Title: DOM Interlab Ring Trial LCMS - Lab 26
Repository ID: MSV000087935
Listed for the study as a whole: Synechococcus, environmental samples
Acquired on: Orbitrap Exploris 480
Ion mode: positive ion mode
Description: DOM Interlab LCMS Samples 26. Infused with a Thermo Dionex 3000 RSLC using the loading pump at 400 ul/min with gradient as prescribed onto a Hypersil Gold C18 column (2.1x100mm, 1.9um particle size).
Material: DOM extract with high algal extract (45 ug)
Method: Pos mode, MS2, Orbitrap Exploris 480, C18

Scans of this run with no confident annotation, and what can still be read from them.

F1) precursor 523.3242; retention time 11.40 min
[69.0700|2,95.0857|2,97.1012|2,109.1011|3 [C8H13+],113.0598|2,202.0777|61,203.0809|9,211.0940|22 [C9H16NaO4+],267.1201|3 [C12H20NaO5+],313.2739|7 [C19H37O3+],365.2659|7 [C20H38NaO4+],381.3002|4 [C23H41O4+],403.2809|4 [C23H40NaO4+],456.0929|2,463.3032|29 [C25H44NaO6+],523.3227|100 [precursor]]
-> Likely formula C27H48O8 ([M+Na]+, ion C27H48NaO8+). A better scan would help confirm this. (p = 0.92).
Possible structures for C27H48O8 [M+Na]+ (probability): 2,3-diacetyloxypropyl 12-acetyloxyoctadecanoate, CCCCCCC(CCCCCCCCCCC(=O)OCC(COC(C)=O)OC(C)=O)OC(C)=O 0.30 | 1,3-diacetyloxypropan-2-yl 12-acetyloxyoctadecanoate, CCCCCCC(CCCCCCCCCCC(=O)OC(COC(C)=O)COC(C)=O)OC(C)=O 0.12 | CCCCCCCC(CCCCCCCCCC(=O)OCC(COC(C)=O)OC(C)=O)OC(C)=O 0.09 | 2,3-diacetyloxypropyl 10-acetyloxyoctadecanoate, CCCCCCCCC(CCCCCCCCC(=O)OCC(COC(C)=O)OC(C)=O)OC(C)=O 0.05 | 2,3-diacetyloxypropyl 3-acetyloxyoctadecanoate, CCCCCCCCCCCCCCCC(CC(=O)OCC(COC(C)=O)OC(C)=O)OC(C)=O 0.04 | none of these 0.40

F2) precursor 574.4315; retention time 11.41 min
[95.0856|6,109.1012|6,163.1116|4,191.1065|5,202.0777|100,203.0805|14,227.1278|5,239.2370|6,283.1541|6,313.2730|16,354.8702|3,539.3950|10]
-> Losses from the precursor: H2O + NH3 to 539.3950. Fragments with one fitting formula: 109.1012 C8H13+, 95.0856 C7H11+.

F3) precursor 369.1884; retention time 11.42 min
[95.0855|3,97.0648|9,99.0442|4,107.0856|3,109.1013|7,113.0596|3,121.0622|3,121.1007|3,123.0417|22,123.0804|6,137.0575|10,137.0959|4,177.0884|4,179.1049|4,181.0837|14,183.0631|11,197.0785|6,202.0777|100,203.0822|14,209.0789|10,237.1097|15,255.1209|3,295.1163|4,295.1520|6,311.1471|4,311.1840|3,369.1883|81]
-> Best ion formula, uncertain: C17H30NaO7+.

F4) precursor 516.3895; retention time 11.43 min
[71.0856|5 [C5H11+],79.0542|3,81.0698|7 [C6H9+],83.0856|7 [C6H11+],95.0855|9 [C7H11+],99.0805|4,109.1010|3,111.0803|5 [C7H11O+],115.0757|3,123.0805|26,141.0914|7 [C8H13O2+],151.0759|6 [C9H11O2+],169.0857|5 [C9H13O3+],187.0965|11 [C9H15O4+],202.0777|100,203.0827|12,213.1131|3,243.1229|24 [C12H19O5+],245.1385|8 [C12H21O5+],311.2586|19 [C19H35O3+],313.2737|32 [C19H37O3+],373.9430|3,481.3073|4,481.3522|68 [C28H49O6+]]
-> Ion formula C28H54NO7+; adduct and structure open. Class: Glycerolipids. (p = 0.99)

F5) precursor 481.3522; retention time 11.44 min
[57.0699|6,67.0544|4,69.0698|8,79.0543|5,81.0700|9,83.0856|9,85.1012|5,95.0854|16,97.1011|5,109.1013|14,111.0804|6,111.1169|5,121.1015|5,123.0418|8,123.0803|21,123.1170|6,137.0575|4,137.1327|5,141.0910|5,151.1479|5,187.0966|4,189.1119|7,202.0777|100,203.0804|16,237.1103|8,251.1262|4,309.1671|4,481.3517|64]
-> Fragments with one fitting formula: 137.1327 C10H17+, 123.1170 C9H15+, 111.1169 C8H15+, 111.0804 C7H11O+, 109.1013 C8H13+, 95.0854 C7H11+, 85.1012 C6H13+, 83.0856 C6H11+, 81.0700 C6H9+, 79.0543 C6H7+, 69.0698 C5H9+, 57.0699 C4H9+.

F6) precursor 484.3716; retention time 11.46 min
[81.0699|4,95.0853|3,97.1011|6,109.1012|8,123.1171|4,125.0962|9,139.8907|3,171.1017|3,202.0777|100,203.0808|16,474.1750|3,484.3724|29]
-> Fragments with one fitting formula: 125.0962 C8H13O+, 109.1012 C8H13+, 97.1011 C7H13+.

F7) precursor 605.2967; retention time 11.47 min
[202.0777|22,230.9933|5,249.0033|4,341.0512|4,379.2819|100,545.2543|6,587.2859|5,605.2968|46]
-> Unassigned.

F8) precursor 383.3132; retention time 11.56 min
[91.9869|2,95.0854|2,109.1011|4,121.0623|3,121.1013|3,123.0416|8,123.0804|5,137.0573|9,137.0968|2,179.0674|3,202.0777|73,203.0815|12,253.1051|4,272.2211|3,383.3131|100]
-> Fragments with one fitting formula: 109.1011 C8H13+.
